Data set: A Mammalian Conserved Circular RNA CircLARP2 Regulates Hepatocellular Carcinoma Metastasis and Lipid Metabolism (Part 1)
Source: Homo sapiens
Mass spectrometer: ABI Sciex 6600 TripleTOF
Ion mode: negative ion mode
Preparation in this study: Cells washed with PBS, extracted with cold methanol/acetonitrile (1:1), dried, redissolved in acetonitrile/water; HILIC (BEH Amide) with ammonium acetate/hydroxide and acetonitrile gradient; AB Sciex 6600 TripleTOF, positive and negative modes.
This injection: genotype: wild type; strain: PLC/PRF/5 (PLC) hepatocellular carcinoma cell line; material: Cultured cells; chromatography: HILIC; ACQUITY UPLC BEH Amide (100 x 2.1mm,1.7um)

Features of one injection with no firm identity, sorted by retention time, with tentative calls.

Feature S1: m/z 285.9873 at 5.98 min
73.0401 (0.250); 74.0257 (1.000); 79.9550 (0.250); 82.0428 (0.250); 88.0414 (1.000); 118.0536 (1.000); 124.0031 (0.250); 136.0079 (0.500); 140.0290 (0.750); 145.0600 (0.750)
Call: Fragments with one fitting formula: 88.0414 C3H6NO2-, 74.0257 C2H4NO2-, 73.0401 C2H5N2O-. Commonly read as 74.0257 (glycinate), though other structures fit. No formula scored well. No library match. The spectrum may be mixed.

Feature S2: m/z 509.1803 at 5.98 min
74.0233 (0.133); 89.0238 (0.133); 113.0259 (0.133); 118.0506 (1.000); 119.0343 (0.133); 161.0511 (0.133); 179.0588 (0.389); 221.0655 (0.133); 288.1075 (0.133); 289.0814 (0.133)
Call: Fragments with one fitting formula: 118.0506 C4H8NO3-, 89.0238 C3H5O3-. No formula scored well. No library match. The spectrum may be mixed.

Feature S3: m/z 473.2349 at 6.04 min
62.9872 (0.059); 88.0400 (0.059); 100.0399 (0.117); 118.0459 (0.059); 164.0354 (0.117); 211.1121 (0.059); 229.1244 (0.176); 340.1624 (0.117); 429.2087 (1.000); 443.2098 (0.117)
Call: Fragments with one fitting formula: 88.0400 C3H6NO2-. Tentative formulas, best first: C18H37N2O12- 0.16. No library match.
